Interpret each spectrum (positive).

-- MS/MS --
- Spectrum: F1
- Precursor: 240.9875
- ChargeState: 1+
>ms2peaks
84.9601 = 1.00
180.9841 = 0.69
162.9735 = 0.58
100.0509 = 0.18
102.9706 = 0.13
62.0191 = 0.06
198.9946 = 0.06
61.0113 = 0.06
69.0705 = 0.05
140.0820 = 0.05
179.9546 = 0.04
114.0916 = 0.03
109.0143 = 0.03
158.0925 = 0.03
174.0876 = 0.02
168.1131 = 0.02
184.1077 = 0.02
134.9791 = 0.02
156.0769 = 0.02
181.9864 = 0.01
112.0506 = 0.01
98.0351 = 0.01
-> Likely inorganic or metal-containing ion. (p = 0.80). Elutes at 63 s.

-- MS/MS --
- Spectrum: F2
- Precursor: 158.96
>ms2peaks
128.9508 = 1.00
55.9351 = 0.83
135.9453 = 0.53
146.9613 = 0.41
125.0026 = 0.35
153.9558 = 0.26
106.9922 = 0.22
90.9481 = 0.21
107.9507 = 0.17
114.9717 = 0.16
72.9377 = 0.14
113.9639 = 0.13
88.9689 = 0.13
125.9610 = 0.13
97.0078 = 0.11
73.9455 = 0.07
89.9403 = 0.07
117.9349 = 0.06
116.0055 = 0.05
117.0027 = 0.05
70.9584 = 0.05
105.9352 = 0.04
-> Likely inorganic or metal-containing ion. (p = 0.80). Elutes at 63 s.

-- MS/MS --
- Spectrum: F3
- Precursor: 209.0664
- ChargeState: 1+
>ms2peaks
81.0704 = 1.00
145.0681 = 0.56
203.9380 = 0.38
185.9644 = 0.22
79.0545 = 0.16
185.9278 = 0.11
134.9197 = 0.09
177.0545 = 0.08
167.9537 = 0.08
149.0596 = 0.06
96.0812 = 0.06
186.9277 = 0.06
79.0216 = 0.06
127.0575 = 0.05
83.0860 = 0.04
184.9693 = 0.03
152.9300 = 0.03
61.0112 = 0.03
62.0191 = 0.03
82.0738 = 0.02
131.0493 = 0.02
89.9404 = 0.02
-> No annotation. Elutes at 63 s.

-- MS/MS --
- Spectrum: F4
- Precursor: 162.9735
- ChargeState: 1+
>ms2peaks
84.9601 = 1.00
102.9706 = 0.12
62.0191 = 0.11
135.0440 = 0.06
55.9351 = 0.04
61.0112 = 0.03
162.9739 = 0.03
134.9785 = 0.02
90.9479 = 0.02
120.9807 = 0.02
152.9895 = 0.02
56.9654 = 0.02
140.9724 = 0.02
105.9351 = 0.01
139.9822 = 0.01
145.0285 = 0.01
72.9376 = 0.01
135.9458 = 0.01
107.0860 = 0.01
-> Likely inorganic or metal-containing ion. (p = 0.80). Elutes at 63 s.

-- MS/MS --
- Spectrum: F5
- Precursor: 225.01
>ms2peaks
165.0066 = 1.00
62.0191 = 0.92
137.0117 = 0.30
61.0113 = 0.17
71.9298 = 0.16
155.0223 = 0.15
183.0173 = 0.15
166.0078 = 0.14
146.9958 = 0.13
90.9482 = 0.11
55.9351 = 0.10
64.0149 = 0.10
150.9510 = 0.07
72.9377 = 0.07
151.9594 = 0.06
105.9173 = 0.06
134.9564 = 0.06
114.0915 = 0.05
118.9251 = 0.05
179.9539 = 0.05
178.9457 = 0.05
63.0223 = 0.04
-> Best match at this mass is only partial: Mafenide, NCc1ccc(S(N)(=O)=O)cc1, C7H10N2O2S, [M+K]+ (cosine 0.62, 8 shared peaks). Elutes at 64 s.

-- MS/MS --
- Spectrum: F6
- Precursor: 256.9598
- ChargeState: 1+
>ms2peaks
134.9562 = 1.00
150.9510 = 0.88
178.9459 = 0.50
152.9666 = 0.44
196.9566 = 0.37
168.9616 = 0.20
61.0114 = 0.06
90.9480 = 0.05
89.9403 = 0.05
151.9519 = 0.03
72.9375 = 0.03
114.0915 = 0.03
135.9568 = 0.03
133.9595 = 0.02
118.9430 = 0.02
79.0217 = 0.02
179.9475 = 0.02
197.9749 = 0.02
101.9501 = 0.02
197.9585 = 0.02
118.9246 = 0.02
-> Likely inorganic or metal-containing ion. (p = 0.80). Elutes at 64 s.

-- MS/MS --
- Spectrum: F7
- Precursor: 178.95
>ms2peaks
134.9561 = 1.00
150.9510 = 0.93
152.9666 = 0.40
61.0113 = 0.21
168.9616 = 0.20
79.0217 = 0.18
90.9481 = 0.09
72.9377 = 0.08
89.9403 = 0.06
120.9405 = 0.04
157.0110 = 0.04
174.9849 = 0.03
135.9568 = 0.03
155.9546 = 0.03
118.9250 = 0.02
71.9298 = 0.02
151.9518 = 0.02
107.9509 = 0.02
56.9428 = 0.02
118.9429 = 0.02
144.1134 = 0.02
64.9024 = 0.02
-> Likely inorganic or metal-containing ion. (p = 0.80). Elutes at 65 s.

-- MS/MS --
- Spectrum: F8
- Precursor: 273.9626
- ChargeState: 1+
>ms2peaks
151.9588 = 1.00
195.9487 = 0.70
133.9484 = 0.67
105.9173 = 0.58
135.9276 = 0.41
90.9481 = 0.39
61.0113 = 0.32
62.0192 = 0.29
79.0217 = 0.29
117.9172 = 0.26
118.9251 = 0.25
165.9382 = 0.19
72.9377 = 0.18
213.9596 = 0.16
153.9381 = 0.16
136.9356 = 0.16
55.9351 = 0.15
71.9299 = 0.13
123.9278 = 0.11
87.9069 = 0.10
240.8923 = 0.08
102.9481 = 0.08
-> Likely inorganic or metal-containing ion. (p = 0.80). Elutes at 65 s.

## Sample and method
Source: Euphorbiaceae
Acquired on: Q-Exactive Plus
Preparation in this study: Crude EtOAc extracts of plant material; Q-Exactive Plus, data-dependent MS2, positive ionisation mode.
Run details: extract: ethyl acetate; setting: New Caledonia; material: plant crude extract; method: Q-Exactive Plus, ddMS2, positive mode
Data set: New Caledonian Euphorbiaceae part1
Tags: euphorbiaceae, new-caledonia
